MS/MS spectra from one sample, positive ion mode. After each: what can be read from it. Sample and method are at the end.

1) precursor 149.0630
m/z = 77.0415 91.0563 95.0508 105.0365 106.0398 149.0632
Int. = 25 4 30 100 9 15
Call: Formula candidates: C6H13O2S+ 0.59. Under C6H13O2S+: main product ions: 105.0365 C4H9OS+, 95.0508 C6H7O+, 77.0415 C3H9S+. tR 196 s.

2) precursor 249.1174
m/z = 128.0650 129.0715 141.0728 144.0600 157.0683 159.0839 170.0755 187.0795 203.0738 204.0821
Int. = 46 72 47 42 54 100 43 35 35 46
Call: Formula candidates: C11H21O4S+ 0.56; C12H17N4S+ 0.15. Top candidate: [M+H]+ of C11H20O4S. Under C11H21O4S+: peaks explained: 203.0738 C9H15O3S+, 187.0795 C9H15O2S+, 159.0839 C8H15OS+, 157.0683 C8H13OS+, 141.0728 C8H13S+, 129.0715 C10H9+. Losses from the precursor: C2H6O to 203.0738. tR 196 s.

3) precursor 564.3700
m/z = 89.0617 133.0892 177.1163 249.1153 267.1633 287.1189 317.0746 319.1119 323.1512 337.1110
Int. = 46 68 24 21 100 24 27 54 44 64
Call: Formula candidates: C27H54N3O7S+ 0.11. Fragments with one fitting formula: 89.0617 C4H9O2+. tR 200 s.

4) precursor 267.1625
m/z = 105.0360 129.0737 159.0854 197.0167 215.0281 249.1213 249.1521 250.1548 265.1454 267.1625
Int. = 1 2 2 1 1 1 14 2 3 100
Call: Best ion formula, uncertain: C15H23O4+. This scan alone may not settle the call. tR 201 s.

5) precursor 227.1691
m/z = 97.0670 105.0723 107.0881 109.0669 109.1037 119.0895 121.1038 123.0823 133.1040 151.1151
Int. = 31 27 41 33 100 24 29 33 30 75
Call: No annotation. tR 201 s.

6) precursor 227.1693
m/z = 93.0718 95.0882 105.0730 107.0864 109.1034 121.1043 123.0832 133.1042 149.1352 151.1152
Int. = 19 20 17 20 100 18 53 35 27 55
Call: No annotation. tR 203 s.

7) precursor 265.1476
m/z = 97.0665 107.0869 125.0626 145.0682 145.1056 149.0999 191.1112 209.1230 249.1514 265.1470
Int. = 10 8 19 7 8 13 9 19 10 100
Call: Fragments with one fitting formula: 107.0869 C8H11+. tR 214 s.

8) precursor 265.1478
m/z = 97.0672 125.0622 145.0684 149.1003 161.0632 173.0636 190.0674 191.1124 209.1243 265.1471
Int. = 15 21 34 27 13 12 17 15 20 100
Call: No annotation. tR 215 s.

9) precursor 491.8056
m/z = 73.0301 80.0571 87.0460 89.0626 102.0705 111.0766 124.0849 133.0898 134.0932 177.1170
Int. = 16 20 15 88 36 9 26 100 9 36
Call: Fragments with one fitting formula: 87.0460 C4H7O2+, 73.0301 C3H5O2+. tR 234 s.

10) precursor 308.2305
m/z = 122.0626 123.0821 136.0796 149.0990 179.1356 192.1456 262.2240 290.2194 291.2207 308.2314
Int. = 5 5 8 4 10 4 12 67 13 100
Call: Losses from the precursor: H2O to 290.2194, CH2O2 to 262.2240. tR 256 s.

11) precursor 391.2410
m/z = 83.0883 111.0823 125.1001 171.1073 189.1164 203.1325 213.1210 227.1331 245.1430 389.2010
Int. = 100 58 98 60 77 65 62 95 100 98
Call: Best ion formula, uncertain: C21H36NaO5+. Another ion of the same compound would help confirm this. Some main peaks are unassigned, so the spectrum may be mixed. tR 268 s.

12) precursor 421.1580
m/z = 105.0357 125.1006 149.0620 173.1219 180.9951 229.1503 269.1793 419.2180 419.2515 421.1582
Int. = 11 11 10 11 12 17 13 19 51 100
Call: Best ion formula, uncertain: C23H26NaO6+. Another ion of the same compound would help confirm this. tR 271 s.

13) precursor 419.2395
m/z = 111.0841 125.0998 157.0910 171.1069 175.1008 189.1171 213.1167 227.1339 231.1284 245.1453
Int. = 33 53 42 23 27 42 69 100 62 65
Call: No annotation. tR 276 s.

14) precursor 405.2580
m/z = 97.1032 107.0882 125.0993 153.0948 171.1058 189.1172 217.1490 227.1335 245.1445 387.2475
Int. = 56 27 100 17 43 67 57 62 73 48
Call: Losses from the precursor: H2O to 387.2475. Fragments with one fitting formula: 97.1032 C7H13+. tR 282 s.

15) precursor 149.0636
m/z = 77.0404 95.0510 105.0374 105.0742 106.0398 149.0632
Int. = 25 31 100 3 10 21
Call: Formula candidates: C6H13O2S+ 0.81. Under C6H13O2S+: peaks explained: 105.0374 C4H9OS+, 95.0510 C6H7O+. tR 286 s.

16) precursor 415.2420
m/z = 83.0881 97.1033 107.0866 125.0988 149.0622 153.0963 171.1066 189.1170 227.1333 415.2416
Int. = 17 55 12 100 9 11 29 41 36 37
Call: Fragments with one fitting formula: 107.0866 C8H11+, 97.1033 C7H13+. tR 288 s.

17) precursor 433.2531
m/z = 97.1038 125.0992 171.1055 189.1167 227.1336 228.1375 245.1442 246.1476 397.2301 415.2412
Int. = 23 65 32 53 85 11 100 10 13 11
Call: Losses from the precursor: H2O to 415.2412, 2 H2O to 397.2301. tR 289 s.

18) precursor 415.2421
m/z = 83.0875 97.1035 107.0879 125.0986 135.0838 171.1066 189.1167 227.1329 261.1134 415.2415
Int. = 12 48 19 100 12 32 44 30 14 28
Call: Fragments with one fitting formula: 83.0875 C6H11+. tR 290 s.

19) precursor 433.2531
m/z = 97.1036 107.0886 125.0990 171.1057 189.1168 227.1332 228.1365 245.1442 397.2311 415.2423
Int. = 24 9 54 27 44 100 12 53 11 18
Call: Losses from the precursor: H2O to 415.2423, 2 H2O to 397.2311. tR 293 s.

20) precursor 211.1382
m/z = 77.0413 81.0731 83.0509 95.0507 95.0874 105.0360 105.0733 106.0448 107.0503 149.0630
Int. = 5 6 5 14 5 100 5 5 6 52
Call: No annotation. tR 296 s.

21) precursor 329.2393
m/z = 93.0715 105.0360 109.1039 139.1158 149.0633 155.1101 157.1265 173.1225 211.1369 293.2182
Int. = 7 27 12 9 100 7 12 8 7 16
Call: Losses from the precursor: 2 H2O to 293.2182. Fragments with one fitting formula: 93.0715 C7H9+. tR 301 s.

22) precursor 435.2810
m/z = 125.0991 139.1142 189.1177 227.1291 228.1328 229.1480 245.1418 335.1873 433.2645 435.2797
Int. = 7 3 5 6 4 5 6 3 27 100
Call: Unassigned. tR 313 s.

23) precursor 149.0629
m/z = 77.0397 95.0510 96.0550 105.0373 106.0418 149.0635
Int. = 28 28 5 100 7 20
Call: Formula candidates: C6H13O2S+ 0.53. Under C6H13O2S+: main product ions: 105.0373 C4H9OS+, 95.0510 C6H7O+, 77.0397 C6H5+. tR 315 s.

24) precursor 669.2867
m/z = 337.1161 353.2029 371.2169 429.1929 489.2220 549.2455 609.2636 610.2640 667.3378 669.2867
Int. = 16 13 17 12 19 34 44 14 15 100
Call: Losses from the precursor: C2H4O2 to 609.2636, C6H12O6 to 489.2220. tR 325 s.

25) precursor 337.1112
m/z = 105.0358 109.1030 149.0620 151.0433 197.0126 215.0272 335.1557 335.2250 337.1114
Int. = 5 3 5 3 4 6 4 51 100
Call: Best ion formula, uncertain: C20H17O5+. Possibly formed in the source. tR 325 s.

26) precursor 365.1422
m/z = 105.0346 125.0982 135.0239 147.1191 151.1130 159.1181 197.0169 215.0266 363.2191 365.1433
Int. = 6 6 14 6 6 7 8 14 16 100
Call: Best ion formula, uncertain: C17H26NaO5S+. Another ion of the same compound would help confirm this. tR 328 s.

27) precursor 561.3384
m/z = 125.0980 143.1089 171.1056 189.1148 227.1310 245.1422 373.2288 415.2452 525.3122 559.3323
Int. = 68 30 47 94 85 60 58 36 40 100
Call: Fragments with one fitting formula: 125.0980 C8H13O+. tR 334 s.

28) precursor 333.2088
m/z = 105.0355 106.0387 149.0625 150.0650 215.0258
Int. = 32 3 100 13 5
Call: Best ion formula, uncertain: C20H29O4+. This scan alone may not settle the call. Some main peaks are unassigned, so the spectrum may be mixed. tR 334 s.

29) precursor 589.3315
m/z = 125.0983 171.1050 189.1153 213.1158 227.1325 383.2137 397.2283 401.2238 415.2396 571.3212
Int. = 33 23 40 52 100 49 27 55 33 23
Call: Losses from the precursor: H2O to 571.3212. tR 337 s.

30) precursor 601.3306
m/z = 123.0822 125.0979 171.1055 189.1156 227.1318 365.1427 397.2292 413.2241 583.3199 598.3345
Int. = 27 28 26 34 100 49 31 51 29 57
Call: Losses from the precursor: H2O to 583.3199. Fragments with one fitting formula: 125.0979 C8H13O+. tR 342 s.

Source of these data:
Species: Homo sapiens
Instrument: maXis
Preparation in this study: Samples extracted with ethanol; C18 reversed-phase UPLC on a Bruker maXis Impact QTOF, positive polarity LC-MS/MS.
Method: C18 RP-UPLC maXis Impact positive mode
Material: oral cavity swab
Clinical group: healthy late preterm infant
Keywords: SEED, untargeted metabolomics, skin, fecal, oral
